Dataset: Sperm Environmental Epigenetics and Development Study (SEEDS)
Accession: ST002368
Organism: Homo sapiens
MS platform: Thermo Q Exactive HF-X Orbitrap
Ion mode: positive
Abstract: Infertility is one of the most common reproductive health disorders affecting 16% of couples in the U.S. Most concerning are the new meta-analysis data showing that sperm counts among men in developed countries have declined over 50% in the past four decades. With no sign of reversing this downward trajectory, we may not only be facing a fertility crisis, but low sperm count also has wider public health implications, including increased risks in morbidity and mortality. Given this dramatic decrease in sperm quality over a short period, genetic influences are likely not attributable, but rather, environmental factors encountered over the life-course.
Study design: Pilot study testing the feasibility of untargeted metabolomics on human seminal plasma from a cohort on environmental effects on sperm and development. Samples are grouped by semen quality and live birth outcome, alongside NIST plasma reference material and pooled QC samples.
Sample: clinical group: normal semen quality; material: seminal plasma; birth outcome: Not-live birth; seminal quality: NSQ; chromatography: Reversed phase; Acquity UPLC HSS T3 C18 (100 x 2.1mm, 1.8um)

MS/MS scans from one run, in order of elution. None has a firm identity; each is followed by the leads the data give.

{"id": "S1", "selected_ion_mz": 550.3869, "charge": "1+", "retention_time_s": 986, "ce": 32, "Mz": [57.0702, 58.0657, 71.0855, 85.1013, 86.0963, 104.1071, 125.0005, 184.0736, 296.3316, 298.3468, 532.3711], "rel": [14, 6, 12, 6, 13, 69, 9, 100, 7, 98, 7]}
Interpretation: Best ion formula, uncertain: C28H57NO7P+. Likely class: Glycerophospholipids. Confidence 0.73. The spectrum may be mixed.
Assigned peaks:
  298.3468 C20H44N+
  296.3316 C20H42N+
  184.0736 C5H15NO4P+
  125.0005 C2H6O4P+
  104.1071 C5H14NO+
  86.0963 C5H12N+
  85.1013 C6H13+
  71.0855 C5H11+
  58.0657 C3H8N+
  57.0702 C4H9+

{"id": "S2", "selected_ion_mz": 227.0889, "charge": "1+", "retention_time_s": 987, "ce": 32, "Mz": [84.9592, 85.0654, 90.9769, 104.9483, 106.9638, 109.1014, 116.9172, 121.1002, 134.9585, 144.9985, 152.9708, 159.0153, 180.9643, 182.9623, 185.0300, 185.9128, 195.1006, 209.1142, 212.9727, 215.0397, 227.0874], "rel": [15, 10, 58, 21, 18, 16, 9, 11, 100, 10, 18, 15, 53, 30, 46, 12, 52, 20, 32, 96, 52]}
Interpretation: Likely inorganic or metal-containing ion. Confidence 0.80. The spectrum may be mixed.

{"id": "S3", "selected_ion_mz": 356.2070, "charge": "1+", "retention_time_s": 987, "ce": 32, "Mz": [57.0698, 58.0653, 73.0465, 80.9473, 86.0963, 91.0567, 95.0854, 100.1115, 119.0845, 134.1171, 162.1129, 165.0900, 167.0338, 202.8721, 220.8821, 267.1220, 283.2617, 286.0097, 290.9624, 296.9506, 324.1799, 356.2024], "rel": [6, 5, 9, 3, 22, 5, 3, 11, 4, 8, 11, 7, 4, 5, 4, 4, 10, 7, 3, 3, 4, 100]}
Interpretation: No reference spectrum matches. No formula scored well. Mass differences fit CH4O to 324.1799. Low-mass fragments fit 162.1129 C7H16NO3+, 134.1171 C6H16NO2+, 95.0854 C7H11+, 86.0963 C5H12N+, 58.0653 C3H8N+, 57.0698 C4H9+. Possible markers: 86.0963 (leucine or isoleucine immonium).

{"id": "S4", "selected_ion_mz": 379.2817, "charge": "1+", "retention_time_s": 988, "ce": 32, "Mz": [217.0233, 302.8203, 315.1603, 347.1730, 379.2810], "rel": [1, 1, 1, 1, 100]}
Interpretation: Ion formula C21H40NaO4+; adduct and structure open. This ion alone may not settle the call.

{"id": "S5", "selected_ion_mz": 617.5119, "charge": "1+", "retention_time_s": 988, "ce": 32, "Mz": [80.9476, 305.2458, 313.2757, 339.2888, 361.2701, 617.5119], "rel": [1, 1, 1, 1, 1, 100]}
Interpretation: Ion formula C37H70NaO5+; adduct and structure open.

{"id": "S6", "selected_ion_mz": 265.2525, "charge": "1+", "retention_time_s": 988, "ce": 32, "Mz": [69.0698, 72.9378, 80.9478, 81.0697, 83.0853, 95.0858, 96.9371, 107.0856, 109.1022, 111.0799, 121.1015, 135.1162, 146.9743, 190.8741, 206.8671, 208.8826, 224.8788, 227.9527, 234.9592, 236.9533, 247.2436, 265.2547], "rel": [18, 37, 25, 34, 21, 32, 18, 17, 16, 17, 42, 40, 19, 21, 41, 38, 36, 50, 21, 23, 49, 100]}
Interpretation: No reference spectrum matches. No formula scored well. Low-mass fragments fit 121.1015 C9H13+, 107.0856 C8H11+, 95.0858 C7H11+, 83.0853 C6H11+, 81.0697 C6H9+, 69.0698 C5H9+. The spectrum may be mixed.

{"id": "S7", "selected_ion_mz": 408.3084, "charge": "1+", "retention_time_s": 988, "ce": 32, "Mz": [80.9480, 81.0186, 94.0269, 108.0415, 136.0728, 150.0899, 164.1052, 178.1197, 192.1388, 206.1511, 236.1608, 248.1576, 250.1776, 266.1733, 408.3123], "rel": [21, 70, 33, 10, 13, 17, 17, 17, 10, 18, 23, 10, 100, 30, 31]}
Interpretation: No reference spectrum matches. Tentative formulas, best first: C22H43NNaO4+, score 0.12.

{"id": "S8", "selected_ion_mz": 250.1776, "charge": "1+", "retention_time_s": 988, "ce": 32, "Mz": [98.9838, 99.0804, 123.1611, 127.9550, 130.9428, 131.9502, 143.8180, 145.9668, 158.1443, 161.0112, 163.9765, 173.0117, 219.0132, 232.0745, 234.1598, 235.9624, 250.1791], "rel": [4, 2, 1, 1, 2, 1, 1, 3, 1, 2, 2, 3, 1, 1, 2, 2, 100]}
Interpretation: Ion formula C13H25NNaO2+; adduct and structure open. This ion alone may not settle the call.

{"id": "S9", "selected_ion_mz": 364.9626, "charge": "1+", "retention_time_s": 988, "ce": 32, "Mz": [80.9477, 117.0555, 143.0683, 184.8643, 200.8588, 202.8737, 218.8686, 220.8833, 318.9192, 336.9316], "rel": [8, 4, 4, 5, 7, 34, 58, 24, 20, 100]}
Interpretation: Likely inorganic or metal-containing ion. Confidence 0.80. The spectrum may be mixed.

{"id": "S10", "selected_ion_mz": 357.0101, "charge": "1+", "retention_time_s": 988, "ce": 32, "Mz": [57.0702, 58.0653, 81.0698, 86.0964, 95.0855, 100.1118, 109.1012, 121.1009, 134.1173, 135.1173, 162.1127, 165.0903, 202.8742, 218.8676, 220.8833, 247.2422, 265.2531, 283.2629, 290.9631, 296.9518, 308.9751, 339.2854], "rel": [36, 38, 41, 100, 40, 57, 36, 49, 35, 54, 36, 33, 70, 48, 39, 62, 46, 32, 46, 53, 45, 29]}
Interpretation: Likely inorganic or metal-containing ion. A better scan would help confirm this. Confidence 0.78. The spectrum may be mixed.

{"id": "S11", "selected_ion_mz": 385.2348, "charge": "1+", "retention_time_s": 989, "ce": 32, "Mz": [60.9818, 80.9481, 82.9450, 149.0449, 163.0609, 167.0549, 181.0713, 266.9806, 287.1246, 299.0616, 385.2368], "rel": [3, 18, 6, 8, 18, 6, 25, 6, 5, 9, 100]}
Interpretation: Best ion formula, uncertain: C22H34NaO4+.

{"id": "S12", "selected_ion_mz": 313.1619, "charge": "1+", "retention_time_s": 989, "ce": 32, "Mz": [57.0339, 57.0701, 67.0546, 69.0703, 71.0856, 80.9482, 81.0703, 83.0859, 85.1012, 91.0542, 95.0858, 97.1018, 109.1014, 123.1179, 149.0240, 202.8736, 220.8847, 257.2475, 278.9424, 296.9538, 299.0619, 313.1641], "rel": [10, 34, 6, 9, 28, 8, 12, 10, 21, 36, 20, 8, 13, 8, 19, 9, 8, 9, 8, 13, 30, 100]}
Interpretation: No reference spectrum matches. No formula scored well. Low-mass fragments fit 109.1014 C8H13+, 97.1018 C7H13+, 95.0858 C7H11+, 91.0542 C7H7+, 85.1012 C6H13+, 83.0859 C6H11+, 81.0703 C6H9+, 71.0856 C5H11+, 69.0703 C5H9+, 67.0546 C5H7+, 57.0701 C4H9+, 57.0339 C3H5O+. Possible markers: 91.0542 (benzyl or tropylium). The spectrum may be mixed.

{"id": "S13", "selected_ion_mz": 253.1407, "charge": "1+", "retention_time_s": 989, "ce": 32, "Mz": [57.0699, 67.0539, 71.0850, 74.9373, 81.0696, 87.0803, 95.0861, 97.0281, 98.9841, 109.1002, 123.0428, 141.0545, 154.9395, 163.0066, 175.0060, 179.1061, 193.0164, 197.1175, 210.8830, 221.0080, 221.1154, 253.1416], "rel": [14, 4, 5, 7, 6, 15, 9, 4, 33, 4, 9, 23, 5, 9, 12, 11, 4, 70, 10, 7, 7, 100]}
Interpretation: Best ion formula, uncertain: C12H22NaO4+. Confidence 0.64. The spectrum may be mixed.
Structure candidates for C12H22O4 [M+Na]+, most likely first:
  Dodecanedioic acid, O=C(O)CCCCCCCCCCC(=O)O 40%
  something else 60%
Assigned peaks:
  253.1416 C12H22NaO4+ precursor
  221.1154 C11H18NaO3+ loss of CH4O
  197.1175 C11H17O3+ loss of CH5NaO
  179.1061 C11H15O2+ loss of CH7NaO2
  141.0545 C7H9O3+
  97.0281 C5H5O2+
  95.0861 C7H11+
  87.0803 C5H11O+
  81.0696 C6H9+
  71.0850 C5H11+
  67.0539 C5H7+
  57.0699 C4H9+

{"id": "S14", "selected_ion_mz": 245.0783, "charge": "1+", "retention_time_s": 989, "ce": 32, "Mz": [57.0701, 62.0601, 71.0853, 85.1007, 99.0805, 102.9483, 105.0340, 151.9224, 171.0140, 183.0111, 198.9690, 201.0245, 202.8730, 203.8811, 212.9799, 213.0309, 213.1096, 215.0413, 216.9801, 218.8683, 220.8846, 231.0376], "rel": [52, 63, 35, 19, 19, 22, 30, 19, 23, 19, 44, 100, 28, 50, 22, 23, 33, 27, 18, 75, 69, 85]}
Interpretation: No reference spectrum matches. No formula scored well. Low-mass fragments fit 99.0805 C6H11O+, 85.1007 C6H13+, 71.0853 C5H11+, 62.0601 C2H8NO+, 57.0701 C4H9+. The spectrum may be mixed.

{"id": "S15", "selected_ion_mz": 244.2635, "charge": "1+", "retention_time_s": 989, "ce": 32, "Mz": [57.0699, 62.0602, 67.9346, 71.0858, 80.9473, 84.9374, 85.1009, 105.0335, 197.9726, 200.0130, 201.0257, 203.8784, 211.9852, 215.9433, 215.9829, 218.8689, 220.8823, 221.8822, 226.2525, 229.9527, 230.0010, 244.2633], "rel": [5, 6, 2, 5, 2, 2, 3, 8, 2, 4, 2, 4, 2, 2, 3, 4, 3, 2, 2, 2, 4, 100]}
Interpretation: Likely formula C15H33NO ([M+H]+, ion C15H34NO+).

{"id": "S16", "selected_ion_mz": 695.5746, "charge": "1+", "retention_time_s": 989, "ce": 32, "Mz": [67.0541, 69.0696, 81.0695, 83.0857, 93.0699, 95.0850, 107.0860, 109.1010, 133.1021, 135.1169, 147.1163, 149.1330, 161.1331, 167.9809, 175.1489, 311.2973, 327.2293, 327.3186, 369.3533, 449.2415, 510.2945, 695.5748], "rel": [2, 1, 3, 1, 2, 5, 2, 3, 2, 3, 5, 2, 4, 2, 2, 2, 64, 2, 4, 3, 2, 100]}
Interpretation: Probably CE 20:4, C47H76O2, as [M+Na]+. Confidence 0.78.
Assigned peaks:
  695.5748 C47H76NaO2+ precursor
  327.2293 C20H32NaO2+
  161.1331 C12H17+
  147.1163 C11H15+
  135.1169 C10H15+
  95.0850 C7H11+
  81.0695 C6H9+

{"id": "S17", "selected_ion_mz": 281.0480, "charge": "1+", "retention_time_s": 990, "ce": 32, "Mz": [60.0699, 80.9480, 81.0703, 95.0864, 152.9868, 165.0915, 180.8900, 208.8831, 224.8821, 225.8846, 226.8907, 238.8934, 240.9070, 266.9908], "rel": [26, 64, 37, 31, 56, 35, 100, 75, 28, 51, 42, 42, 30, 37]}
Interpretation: Likely inorganic or metal-containing ion. Confidence 0.80.

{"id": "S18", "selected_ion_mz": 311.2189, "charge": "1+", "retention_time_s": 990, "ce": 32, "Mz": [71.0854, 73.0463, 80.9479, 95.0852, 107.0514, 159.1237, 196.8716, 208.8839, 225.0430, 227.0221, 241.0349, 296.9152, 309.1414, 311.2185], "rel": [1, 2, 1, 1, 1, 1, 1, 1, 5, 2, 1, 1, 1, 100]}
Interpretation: Likely siloxane background ion. Confidence 0.95.

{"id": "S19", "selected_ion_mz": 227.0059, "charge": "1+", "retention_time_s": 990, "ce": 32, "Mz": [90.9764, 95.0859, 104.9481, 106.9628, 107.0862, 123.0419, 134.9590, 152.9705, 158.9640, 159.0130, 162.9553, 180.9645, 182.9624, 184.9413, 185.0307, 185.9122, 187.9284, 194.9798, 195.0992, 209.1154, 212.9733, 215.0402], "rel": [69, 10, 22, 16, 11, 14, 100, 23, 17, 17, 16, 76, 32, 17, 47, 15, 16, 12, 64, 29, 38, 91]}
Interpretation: Probably not a sample metabolite as such: nickel adduct ion, NiC6H12NO3Na+. Confidence 0.52. The spectrum may be mixed.

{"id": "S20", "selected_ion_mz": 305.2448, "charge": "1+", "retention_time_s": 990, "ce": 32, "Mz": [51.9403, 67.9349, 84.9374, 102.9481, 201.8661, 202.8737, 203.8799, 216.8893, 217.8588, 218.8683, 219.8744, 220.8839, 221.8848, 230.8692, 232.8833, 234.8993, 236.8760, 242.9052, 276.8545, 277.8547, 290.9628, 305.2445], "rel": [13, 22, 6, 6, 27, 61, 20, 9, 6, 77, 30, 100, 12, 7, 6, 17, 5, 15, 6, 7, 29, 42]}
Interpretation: Ion formula C18H34NaO2+; adduct and structure open. This ion alone may not settle the call. Much of the strong signal is not assigned to this ion. The spectrum may be mixed.

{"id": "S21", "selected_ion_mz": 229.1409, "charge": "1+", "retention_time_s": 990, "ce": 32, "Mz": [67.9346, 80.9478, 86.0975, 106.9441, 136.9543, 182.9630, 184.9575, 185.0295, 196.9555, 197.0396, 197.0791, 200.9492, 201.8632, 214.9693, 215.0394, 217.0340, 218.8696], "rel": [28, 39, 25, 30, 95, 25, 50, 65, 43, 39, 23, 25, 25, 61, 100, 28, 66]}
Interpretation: Likely inorganic or metal-containing ion. A better scan would help confirm this. Confidence 0.78. The spectrum may be mixed.

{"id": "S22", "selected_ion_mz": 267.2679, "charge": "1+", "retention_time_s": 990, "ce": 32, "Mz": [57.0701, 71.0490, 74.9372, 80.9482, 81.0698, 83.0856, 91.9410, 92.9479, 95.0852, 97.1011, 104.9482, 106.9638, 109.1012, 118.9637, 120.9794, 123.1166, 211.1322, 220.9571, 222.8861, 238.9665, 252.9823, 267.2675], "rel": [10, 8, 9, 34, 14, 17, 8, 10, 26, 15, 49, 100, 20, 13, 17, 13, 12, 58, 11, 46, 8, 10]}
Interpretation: Best ion formula, uncertain: C18H35O+. Much of the strong signal is not assigned to this ion. The spectrum may be mixed.
